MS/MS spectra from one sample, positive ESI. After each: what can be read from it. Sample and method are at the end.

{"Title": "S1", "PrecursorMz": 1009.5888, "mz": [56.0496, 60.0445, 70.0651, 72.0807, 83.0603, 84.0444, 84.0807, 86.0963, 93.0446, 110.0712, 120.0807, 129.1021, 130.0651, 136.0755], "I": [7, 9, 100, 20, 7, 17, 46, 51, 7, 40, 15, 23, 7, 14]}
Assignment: Small ions: 136.0755 C8H10NO+, 130.0651 C9H8N+, 129.1021 C6H13N2O+, 120.0807 C8H10N+, 110.0712 C5H8N3+, 93.0446 C5H5N2+, 86.0963 C5H12N+, 84.0807 C5H10N+, 84.0444 C4H6NO+, 83.0603 C4H7N2+, 72.0807 C4H10N+, 70.0651 C4H8N+, 60.0445 C2H6NO+, 56.0496 C3H6N+. Commonly read as 110.0712 (histidine immonium), 86.0963 (leucine or isoleucine immonium), 84.0807 (lysine or pipecolate immonium), though other structures fit. Retention time: 5.0 min.

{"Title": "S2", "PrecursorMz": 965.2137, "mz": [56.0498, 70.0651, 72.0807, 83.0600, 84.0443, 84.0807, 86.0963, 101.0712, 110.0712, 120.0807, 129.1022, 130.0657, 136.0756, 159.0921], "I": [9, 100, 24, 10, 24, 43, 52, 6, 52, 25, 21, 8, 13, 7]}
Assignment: Small ions: 159.0921 C10H11N2+, 136.0756 C8H10NO+, 129.1022 C6H13N2O+, 120.0807 C8H10N+, 110.0712 C5H8N3+, 101.0712 C4H9N2O+, 86.0963 C5H12N+, 84.0807 C5H10N+, 84.0443 C4H6NO+, 83.0600 C4H7N2+, 72.0807 C4H10N+, 70.0651 C4H8N+, 56.0498 C3H6N+. Commonly read as 120.0807 (phenylalanine immonium), 110.0712 (histidine immonium), 86.0963 (leucine or isoleucine immonium), though other structures fit. Retention time: 5.0 min.

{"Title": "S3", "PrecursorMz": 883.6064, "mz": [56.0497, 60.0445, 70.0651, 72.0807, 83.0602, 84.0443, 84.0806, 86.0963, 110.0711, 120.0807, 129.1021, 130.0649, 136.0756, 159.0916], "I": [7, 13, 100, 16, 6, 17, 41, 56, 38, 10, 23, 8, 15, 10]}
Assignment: Small ions: 159.0916 C10H11N2+, 136.0756 C8H10NO+, 130.0649 C9H8N+, 129.1021 C6H13N2O+, 120.0807 C8H10N+, 110.0711 C5H8N3+, 86.0963 C5H12N+, 84.0806 C5H10N+, 84.0443 C4H6NO+, 83.0602 C4H7N2+, 72.0807 C4H10N+, 70.0651 C4H8N+, 60.0445 C2H6NO+, 56.0497 C3H6N+. Commonly read as 110.0711 (histidine immonium), 86.0963 (leucine or isoleucine immonium), 84.0806 (lysine or pipecolate immonium), though other structures fit. Retention time: 4.8 min.

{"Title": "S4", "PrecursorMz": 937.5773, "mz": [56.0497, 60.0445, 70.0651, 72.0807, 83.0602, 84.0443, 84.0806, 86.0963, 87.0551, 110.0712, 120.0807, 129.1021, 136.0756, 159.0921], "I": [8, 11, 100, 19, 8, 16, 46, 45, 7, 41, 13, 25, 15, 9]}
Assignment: Small ions: 159.0921 C10H11N2+, 136.0756 C8H10NO+, 129.1021 C6H13N2O+, 120.0807 C8H10N+, 110.0712 C5H8N3+, 87.0551 C3H7N2O+, 86.0963 C5H12N+, 84.0806 C5H10N+, 84.0443 C4H6NO+, 83.0602 C4H7N2+, 72.0807 C4H10N+, 70.0651 C4H8N+, 60.0445 C2H6NO+, 56.0497 C3H6N+. Commonly read as 136.0756 (tyrosine immonium), 110.0712 (histidine immonium), 86.0963 (leucine or isoleucine immonium), though other structures fit. Retention time: 4.8 min.

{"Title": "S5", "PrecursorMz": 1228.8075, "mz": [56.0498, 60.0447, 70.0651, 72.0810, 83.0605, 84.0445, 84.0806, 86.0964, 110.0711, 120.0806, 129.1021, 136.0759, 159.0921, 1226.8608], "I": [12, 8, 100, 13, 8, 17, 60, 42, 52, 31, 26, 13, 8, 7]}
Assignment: Small ions: 159.0921 C10H11N2+, 136.0759 C8H10NO+, 129.1021 C6H13N2O+, 120.0806 C8H10N+, 110.0711 C5H8N3+, 86.0964 C5H12N+, 84.0806 C5H10N+, 84.0445 C4H6NO+, 83.0605 C4H7N2+, 72.0810 C4H10N+, 70.0651 C4H8N+, 60.0447 C2H6NO+, 56.0498 C3H6N+. Commonly read as 120.0806 (phenylalanine immonium), 110.0711 (histidine immonium), 86.0964 (leucine or isoleucine immonium), though other structures fit. Retention time: 4.9 min.

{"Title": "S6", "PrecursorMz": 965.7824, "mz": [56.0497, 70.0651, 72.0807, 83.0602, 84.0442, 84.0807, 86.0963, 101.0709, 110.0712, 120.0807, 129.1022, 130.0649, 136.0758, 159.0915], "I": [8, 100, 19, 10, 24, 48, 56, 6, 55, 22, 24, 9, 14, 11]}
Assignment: Small ions: 159.0915 C10H11N2+, 136.0758 C8H10NO+, 130.0649 C9H8N+, 129.1022 C6H13N2O+, 120.0807 C8H10N+, 110.0712 C5H8N3+, 101.0709 C4H9N2O+, 86.0963 C5H12N+, 84.0807 C5H10N+, 84.0442 C4H6NO+, 83.0602 C4H7N2+, 72.0807 C4H10N+, 70.0651 C4H8N+, 56.0497 C3H6N+. Commonly read as 120.0807 (phenylalanine immonium), 110.0712 (histidine immonium), 86.0963 (leucine or isoleucine immonium), though other structures fit. Retention time: 5.0 min.

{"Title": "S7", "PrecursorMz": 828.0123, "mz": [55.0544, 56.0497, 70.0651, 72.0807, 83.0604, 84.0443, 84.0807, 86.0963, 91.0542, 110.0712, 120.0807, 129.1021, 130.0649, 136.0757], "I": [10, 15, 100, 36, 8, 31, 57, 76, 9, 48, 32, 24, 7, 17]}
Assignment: Small ions: 136.0757 C8H10NO+, 130.0649 C9H8N+, 129.1021 C6H13N2O+, 120.0807 C8H10N+, 110.0712 C5H8N3+, 91.0542 C7H7+, 86.0963 C5H12N+, 84.0807 C5H10N+, 84.0443 C4H6NO+, 83.0604 C4H7N2+, 72.0807 C4H10N+, 70.0651 C4H8N+, 56.0497 C3H6N+, 55.0544 C4H7+. Commonly read as 136.0757 (tyrosine immonium), 120.0807 (phenylalanine immonium), 110.0712 (histidine immonium), though other structures fit. Retention time: 5.0 min.

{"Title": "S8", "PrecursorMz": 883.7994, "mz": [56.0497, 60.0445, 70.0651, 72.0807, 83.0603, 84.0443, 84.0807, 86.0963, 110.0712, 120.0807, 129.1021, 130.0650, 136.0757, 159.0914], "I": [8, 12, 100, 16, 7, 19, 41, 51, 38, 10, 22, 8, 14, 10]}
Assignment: Small ions: 159.0914 C10H11N2+, 136.0757 C8H10NO+, 130.0650 C9H8N+, 129.1021 C6H13N2O+, 120.0807 C8H10N+, 110.0712 C5H8N3+, 86.0963 C5H12N+, 84.0807 C5H10N+, 84.0443 C4H6NO+, 83.0603 C4H7N2+, 72.0807 C4H10N+, 70.0651 C4H8N+, 60.0445 C2H6NO+, 56.0497 C3H6N+. Commonly read as 110.0712 (histidine immonium), 86.0963 (leucine or isoleucine immonium), 84.0807 (lysine or pipecolate immonium), though other structures fit. Retention time: 4.8 min.

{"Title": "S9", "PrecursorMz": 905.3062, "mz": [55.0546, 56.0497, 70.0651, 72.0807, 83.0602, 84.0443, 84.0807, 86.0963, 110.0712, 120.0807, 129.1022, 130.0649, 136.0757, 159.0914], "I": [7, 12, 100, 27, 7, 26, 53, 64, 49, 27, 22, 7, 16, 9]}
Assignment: Small ions: 159.0914 C10H11N2+, 136.0757 C8H10NO+, 130.0649 C9H8N+, 129.1022 C6H13N2O+, 120.0807 C8H10N+, 110.0712 C5H8N3+, 86.0963 C5H12N+, 84.0807 C5H10N+, 84.0443 C4H6NO+, 83.0602 C4H7N2+, 72.0807 C4H10N+, 70.0651 C4H8N+, 56.0497 C3H6N+, 55.0546 C4H7+. Commonly read as 136.0757 (tyrosine immonium), 120.0807 (phenylalanine immonium), 110.0712 (histidine immonium), though other structures fit. Retention time: 5.0 min.

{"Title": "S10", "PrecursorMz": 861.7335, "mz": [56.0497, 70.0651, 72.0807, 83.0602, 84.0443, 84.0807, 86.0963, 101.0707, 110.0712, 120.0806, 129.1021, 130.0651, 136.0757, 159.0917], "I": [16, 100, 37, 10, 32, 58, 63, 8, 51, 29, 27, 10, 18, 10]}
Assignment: Small ions: 159.0917 C10H11N2+, 136.0757 C8H10NO+, 130.0651 C9H8N+, 129.1021 C6H13N2O+, 120.0806 C8H10N+, 110.0712 C5H8N3+, 101.0707 C4H9N2O+, 86.0963 C5H12N+, 84.0807 C5H10N+, 84.0443 C4H6NO+, 83.0602 C4H7N2+, 72.0807 C4H10N+, 70.0651 C4H8N+, 56.0497 C3H6N+. Commonly read as 136.0757 (tyrosine immonium), 120.0806 (phenylalanine immonium), 110.0712 (histidine immonium), though other structures fit. Retention time: 4.9 min.

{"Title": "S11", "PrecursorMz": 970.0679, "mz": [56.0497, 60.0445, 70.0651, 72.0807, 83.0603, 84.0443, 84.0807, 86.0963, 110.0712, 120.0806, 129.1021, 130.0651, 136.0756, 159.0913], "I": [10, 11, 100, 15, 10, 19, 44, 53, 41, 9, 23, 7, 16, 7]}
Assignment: Small ions: 159.0913 C10H11N2+, 136.0756 C8H10NO+, 130.0651 C9H8N+, 129.1021 C6H13N2O+, 120.0806 C8H10N+, 110.0712 C5H8N3+, 86.0963 C5H12N+, 84.0807 C5H10N+, 84.0443 C4H6NO+, 83.0603 C4H7N2+, 72.0807 C4H10N+, 70.0651 C4H8N+, 60.0445 C2H6NO+, 56.0497 C3H6N+. Commonly read as 136.0756 (tyrosine immonium), 110.0712 (histidine immonium), 86.0963 (leucine or isoleucine immonium), though other structures fit. Retention time: 4.8 min.

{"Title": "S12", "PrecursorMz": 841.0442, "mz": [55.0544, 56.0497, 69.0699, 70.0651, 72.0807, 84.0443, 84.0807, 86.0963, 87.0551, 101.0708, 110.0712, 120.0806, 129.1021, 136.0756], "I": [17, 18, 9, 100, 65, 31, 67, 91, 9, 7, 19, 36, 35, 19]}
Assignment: Small ions: 136.0756 C8H10NO+, 129.1021 C6H13N2O+, 120.0806 C8H10N+, 110.0712 C5H8N3+, 101.0708 C4H9N2O+, 87.0551 C3H7N2O+, 86.0963 C5H12N+, 84.0807 C5H10N+, 84.0443 C4H6NO+, 72.0807 C4H10N+, 70.0651 C4H8N+, 69.0699 C5H9+, 56.0497 C3H6N+, 55.0544 C4H7+. Commonly read as 136.0756 (tyrosine immonium), 120.0806 (phenylalanine immonium), 110.0712 (histidine immonium), though other structures fit. Retention time: 4.9 min.

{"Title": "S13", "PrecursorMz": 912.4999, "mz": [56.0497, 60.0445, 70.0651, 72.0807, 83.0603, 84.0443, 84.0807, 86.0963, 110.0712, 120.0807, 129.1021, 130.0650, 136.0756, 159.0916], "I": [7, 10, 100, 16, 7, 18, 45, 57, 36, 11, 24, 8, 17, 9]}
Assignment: Small ions: 159.0916 C10H11N2+, 136.0756 C8H10NO+, 130.0650 C9H8N+, 129.1021 C6H13N2O+, 120.0807 C8H10N+, 110.0712 C5H8N3+, 86.0963 C5H12N+, 84.0807 C5H10N+, 84.0443 C4H6NO+, 83.0603 C4H7N2+, 72.0807 C4H10N+, 70.0651 C4H8N+, 60.0445 C2H6NO+, 56.0497 C3H6N+. Commonly read as 136.0756 (tyrosine immonium), 110.0712 (histidine immonium), 86.0963 (leucine or isoleucine immonium), though other structures fit. Retention time: 4.9 min.

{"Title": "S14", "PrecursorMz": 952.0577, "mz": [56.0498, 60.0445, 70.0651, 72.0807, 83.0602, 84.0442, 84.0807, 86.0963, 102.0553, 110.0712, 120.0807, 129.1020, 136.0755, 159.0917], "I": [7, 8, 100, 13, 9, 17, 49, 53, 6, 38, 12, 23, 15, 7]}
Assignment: Small ions: 159.0917 C10H11N2+, 136.0755 C8H10NO+, 129.1020 C6H13N2O+, 120.0807 C8H10N+, 110.0712 C5H8N3+, 102.0553 C4H8NO2+, 86.0963 C5H12N+, 84.0807 C5H10N+, 84.0442 C4H6NO+, 83.0602 C4H7N2+, 72.0807 C4H10N+, 70.0651 C4H8N+, 60.0445 C2H6NO+, 56.0498 C3H6N+. Commonly read as 136.0755 (tyrosine immonium), 110.0712 (histidine immonium), 86.0963 (leucine or isoleucine immonium), though other structures fit. Retention time: 4.9 min.

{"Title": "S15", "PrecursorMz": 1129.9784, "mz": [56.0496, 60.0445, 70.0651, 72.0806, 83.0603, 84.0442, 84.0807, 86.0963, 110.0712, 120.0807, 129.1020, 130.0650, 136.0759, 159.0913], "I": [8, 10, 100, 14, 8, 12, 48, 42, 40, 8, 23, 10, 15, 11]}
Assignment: Small ions: 159.0913 C10H11N2+, 136.0759 C8H10NO+, 130.0650 C9H8N+, 129.1020 C6H13N2O+, 120.0807 C8H10N+, 110.0712 C5H8N3+, 86.0963 C5H12N+, 84.0807 C5H10N+, 84.0442 C4H6NO+, 83.0603 C4H7N2+, 72.0806 C4H10N+, 70.0651 C4H8N+, 60.0445 C2H6NO+, 56.0496 C3H6N+. Commonly read as 136.0759 (tyrosine immonium), 110.0712 (histidine immonium), 86.0963 (leucine or isoleucine immonium), though other structures fit. Retention time: 4.8 min.

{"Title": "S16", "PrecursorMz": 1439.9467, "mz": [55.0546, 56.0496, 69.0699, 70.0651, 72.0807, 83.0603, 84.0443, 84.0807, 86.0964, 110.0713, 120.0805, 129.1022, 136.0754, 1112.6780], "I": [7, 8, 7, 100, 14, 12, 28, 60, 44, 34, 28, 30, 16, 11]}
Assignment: Small ions: 136.0754 C8H10NO+, 129.1022 C6H13N2O+, 120.0805 C8H10N+, 110.0713 C5H8N3+, 86.0964 C5H12N+, 84.0807 C5H10N+, 84.0443 C4H6NO+, 83.0603 C4H7N2+, 72.0807 C4H10N+, 70.0651 C4H8N+, 69.0699 C5H9+, 56.0496 C3H6N+, 55.0546 C4H7+. Commonly read as 136.0754 (tyrosine immonium), 120.0805 (phenylalanine immonium), 110.0713 (histidine immonium), though other structures fit. Retention time: 5.0 min.

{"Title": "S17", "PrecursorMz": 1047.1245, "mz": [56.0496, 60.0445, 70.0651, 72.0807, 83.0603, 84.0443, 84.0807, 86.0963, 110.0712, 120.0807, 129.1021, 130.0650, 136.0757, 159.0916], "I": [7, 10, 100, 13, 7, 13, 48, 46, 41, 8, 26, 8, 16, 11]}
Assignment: Small ions: 159.0916 C10H11N2+, 136.0757 C8H10NO+, 130.0650 C9H8N+, 129.1021 C6H13N2O+, 120.0807 C8H10N+, 110.0712 C5H8N3+, 86.0963 C5H12N+, 84.0807 C5H10N+, 84.0443 C4H6NO+, 83.0603 C4H7N2+, 72.0807 C4H10N+, 70.0651 C4H8N+, 60.0445 C2H6NO+, 56.0496 C3H6N+. Commonly read as 136.0757 (tyrosine immonium), 110.0712 (histidine immonium), 86.0963 (leucine or isoleucine immonium), though other structures fit. Retention time: 4.8 min.

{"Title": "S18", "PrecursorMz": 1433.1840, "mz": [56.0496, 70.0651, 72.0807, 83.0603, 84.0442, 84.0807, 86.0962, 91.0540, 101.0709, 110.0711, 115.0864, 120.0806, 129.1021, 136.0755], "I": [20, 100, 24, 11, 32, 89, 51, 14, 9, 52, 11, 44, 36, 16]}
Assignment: Small ions: 136.0755 C8H10NO+, 129.1021 C6H13N2O+, 120.0806 C8H10N+, 115.0864 C5H11N2O+, 110.0711 C5H8N3+, 101.0709 C4H9N2O+, 91.0540 C7H7+, 86.0962 C5H12N+, 84.0807 C5H10N+, 84.0442 C4H6NO+, 83.0603 C4H7N2+, 72.0807 C4H10N+, 70.0651 C4H8N+, 56.0496 C3H6N+. Commonly read as 136.0755 (tyrosine immonium), 120.0806 (phenylalanine immonium), 110.0711 (histidine immonium), though other structures fit. Retention time: 5.0 min.

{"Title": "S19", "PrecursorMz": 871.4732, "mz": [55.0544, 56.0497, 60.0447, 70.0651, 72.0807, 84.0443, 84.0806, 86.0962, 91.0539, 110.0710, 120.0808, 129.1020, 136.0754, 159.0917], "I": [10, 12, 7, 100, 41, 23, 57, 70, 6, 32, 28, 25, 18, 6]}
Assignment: Small ions: 159.0917 C10H11N2+, 136.0754 C8H10NO+, 129.1020 C6H13N2O+, 120.0808 C8H10N+, 110.0710 C5H8N3+, 91.0539 C7H7+, 86.0962 C5H12N+, 84.0806 C5H10N+, 84.0443 C4H6NO+, 72.0807 C4H10N+, 70.0651 C4H8N+, 60.0447 C2H6NO+, 56.0497 C3H6N+, 55.0544 C4H7+. Commonly read as 136.0754 (tyrosine immonium), 120.0808 (phenylalanine immonium), 110.0710 (histidine immonium), though other structures fit. Retention time: 4.9 min.

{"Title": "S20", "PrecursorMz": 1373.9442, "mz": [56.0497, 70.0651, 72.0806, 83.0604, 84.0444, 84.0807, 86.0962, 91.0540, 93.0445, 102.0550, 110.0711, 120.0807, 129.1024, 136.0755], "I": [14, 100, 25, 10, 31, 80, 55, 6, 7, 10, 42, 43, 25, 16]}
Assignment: Small ions: 136.0755 C8H10NO+, 129.1024 C6H13N2O+, 120.0807 C8H10N+, 110.0711 C5H8N3+, 102.0550 C4H8NO2+, 93.0445 C5H5N2+, 91.0540 C7H7+, 86.0962 C5H12N+, 84.0807 C5H10N+, 84.0444 C4H6NO+, 83.0604 C4H7N2+, 72.0806 C4H10N+, 70.0651 C4H8N+, 56.0497 C3H6N+. Commonly read as 136.0755 (tyrosine immonium), 120.0807 (phenylalanine immonium), 110.0711 (histidine immonium), though other structures fit. Retention time: 5.0 min.

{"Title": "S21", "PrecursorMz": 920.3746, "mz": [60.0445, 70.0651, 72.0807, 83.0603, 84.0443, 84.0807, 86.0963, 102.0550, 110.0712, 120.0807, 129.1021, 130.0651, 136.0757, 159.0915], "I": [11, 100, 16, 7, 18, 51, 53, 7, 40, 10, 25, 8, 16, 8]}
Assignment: Small ions: 159.0915 C10H11N2+, 136.0757 C8H10NO+, 130.0651 C9H8N+, 129.1021 C6H13N2O+, 120.0807 C8H10N+, 110.0712 C5H8N3+, 102.0550 C4H8NO2+, 86.0963 C5H12N+, 84.0807 C5H10N+, 84.0443 C4H6NO+, 83.0603 C4H7N2+, 72.0807 C4H10N+, 70.0651 C4H8N+, 60.0445 C2H6NO+. Commonly read as 136.0757 (tyrosine immonium), 110.0712 (histidine immonium), 86.0963 (leucine or isoleucine immonium), though other structures fit. Retention time: 4.8 min.

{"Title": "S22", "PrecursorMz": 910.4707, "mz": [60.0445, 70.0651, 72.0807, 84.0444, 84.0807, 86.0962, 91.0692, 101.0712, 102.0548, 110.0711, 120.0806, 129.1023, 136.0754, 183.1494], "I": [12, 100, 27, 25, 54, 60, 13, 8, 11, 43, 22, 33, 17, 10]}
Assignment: Small ions: 136.0754 C8H10NO+, 129.1023 C6H13N2O+, 120.0806 C8H10N+, 110.0711 C5H8N3+, 102.0548 C4H8NO2+, 101.0712 C4H9N2O+, 86.0962 C5H12N+, 84.0807 C5H10N+, 84.0444 C4H6NO+, 72.0807 C4H10N+, 70.0651 C4H8N+, 60.0445 C2H6NO+. Commonly read as 136.0754 (tyrosine immonium), 120.0806 (phenylalanine immonium), 110.0711 (histidine immonium), though other structures fit. Retention time: 4.8 min.

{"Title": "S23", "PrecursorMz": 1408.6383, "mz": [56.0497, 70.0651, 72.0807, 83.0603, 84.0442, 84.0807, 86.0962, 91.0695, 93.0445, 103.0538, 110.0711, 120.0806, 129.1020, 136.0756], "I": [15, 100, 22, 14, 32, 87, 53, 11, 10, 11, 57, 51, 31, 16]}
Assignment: Small ions: 136.0756 C8H10NO+, 129.1020 C6H13N2O+, 120.0806 C8H10N+, 110.0711 C5H8N3+, 103.0538 C8H7+, 93.0445 C5H5N2+, 86.0962 C5H12N+, 84.0807 C5H10N+, 84.0442 C4H6NO+, 83.0603 C4H7N2+, 72.0807 C4H10N+, 70.0651 C4H8N+, 56.0497 C3H6N+. Commonly read as 136.0756 (tyrosine immonium), 120.0806 (phenylalanine immonium), 110.0711 (histidine immonium), though other structures fit. Retention time: 4.9 min.

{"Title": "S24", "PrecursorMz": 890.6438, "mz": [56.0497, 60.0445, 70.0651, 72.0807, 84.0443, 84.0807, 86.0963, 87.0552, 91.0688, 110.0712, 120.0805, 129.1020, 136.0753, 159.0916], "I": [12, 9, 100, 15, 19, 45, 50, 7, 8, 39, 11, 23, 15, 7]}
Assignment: Small ions: 159.0916 C10H11N2+, 136.0753 C8H10NO+, 129.1020 C6H13N2O+, 120.0805 C8H10N+, 110.0712 C5H8N3+, 87.0552 C3H7N2O+, 86.0963 C5H12N+, 84.0807 C5H10N+, 84.0443 C4H6NO+, 72.0807 C4H10N+, 70.0651 C4H8N+, 60.0445 C2H6NO+, 56.0497 C3H6N+. Commonly read as 110.0712 (histidine immonium), 86.0963 (leucine or isoleucine immonium), 84.0807 (lysine or pipecolate immonium), though other structures fit. Retention time: 4.9 min.

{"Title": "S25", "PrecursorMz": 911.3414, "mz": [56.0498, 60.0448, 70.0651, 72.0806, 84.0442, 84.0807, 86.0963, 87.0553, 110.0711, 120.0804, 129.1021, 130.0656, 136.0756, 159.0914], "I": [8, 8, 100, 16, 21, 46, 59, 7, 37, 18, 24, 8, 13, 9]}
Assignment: Small ions: 159.0914 C10H11N2+, 136.0756 C8H10NO+, 130.0656 C9H8N+, 129.1021 C6H13N2O+, 120.0804 C8H10N+, 110.0711 C5H8N3+, 87.0553 C3H7N2O+, 86.0963 C5H12N+, 84.0807 C5H10N+, 84.0442 C4H6NO+, 72.0806 C4H10N+, 70.0651 C4H8N+, 60.0448 C2H6NO+, 56.0498 C3H6N+. Commonly read as 120.0804 (phenylalanine immonium), 110.0711 (histidine immonium), 86.0963 (leucine or isoleucine immonium), though other structures fit. Retention time: 5.0 min.

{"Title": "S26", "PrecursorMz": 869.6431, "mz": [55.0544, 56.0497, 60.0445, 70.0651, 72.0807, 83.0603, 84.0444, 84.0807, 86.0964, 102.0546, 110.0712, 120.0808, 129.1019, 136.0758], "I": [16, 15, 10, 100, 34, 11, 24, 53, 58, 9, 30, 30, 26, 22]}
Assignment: Small ions: 136.0758 C8H10NO+, 129.1019 C6H13N2O+, 120.0808 C8H10N+, 110.0712 C5H8N3+, 102.0546 C4H8NO2+, 86.0964 C5H12N+, 84.0807 C5H10N+, 84.0444 C4H6NO+, 83.0603 C4H7N2+, 72.0807 C4H10N+, 70.0651 C4H8N+, 60.0445 C2H6NO+, 56.0497 C3H6N+, 55.0544 C4H7+. Commonly read as 136.0758 (tyrosine immonium), 120.0808 (phenylalanine immonium), 110.0712 (histidine immonium), though other structures fit. Retention time: 5.0 min.

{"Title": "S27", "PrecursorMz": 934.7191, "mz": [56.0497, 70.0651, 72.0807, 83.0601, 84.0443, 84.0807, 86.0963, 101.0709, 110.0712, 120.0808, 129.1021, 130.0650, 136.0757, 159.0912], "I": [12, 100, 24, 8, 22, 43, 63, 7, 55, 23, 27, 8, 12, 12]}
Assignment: Small ions: 159.0912 C10H11N2+, 136.0757 C8H10NO+, 130.0650 C9H8N+, 129.1021 C6H13N2O+, 120.0808 C8H10N+, 110.0712 C5H8N3+, 101.0709 C4H9N2O+, 86.0963 C5H12N+, 84.0807 C5H10N+, 84.0443 C4H6NO+, 83.0601 C4H7N2+, 72.0807 C4H10N+, 70.0651 C4H8N+, 56.0497 C3H6N+. Commonly read as 120.0808 (phenylalanine immonium), 110.0712 (histidine immonium), 86.0963 (leucine or isoleucine immonium), though other structures fit. Retention time: 5.0 min.

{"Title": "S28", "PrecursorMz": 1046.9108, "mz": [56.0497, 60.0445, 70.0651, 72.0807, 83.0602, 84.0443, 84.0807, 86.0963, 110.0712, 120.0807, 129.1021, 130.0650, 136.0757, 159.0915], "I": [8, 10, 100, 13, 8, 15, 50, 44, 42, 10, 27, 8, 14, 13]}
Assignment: Small ions: 159.0915 C10H11N2+, 136.0757 C8H10NO+, 130.0650 C9H8N+, 129.1021 C6H13N2O+, 120.0807 C8H10N+, 110.0712 C5H8N3+, 86.0963 C5H12N+, 84.0807 C5H10N+, 84.0443 C4H6NO+, 83.0602 C4H7N2+, 72.0807 C4H10N+, 70.0651 C4H8N+, 60.0445 C2H6NO+, 56.0497 C3H6N+. Commonly read as 110.0712 (histidine immonium), 86.0963 (leucine or isoleucine immonium), 84.0807 (lysine or pipecolate immonium), though other structures fit. Retention time: 4.9 min.

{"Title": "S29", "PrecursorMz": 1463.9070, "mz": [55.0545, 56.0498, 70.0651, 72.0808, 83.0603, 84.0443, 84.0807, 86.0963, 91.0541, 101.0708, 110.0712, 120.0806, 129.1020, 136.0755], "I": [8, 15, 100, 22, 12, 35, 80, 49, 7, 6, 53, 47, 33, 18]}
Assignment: Small ions: 136.0755 C8H10NO+, 129.1020 C6H13N2O+, 120.0806 C8H10N+, 110.0712 C5H8N3+, 101.0708 C4H9N2O+, 91.0541 C7H7+, 86.0963 C5H12N+, 84.0807 C5H10N+, 84.0443 C4H6NO+, 83.0603 C4H7N2+, 72.0808 C4H10N+, 70.0651 C4H8N+, 56.0498 C3H6N+, 55.0545 C4H7+. Commonly read as 136.0755 (tyrosine immonium), 120.0806 (phenylalanine immonium), 110.0712 (histidine immonium), though other structures fit. Retention time: 4.9 min.

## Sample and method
Organism or sample type: Mus musculus
MS platform: Q Exactive
Study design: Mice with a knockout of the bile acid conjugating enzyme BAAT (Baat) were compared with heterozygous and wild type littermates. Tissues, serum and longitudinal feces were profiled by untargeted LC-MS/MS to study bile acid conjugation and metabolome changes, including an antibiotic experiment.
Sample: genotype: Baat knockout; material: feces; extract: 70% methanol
Data set: BAAT knockout mouse metabolome
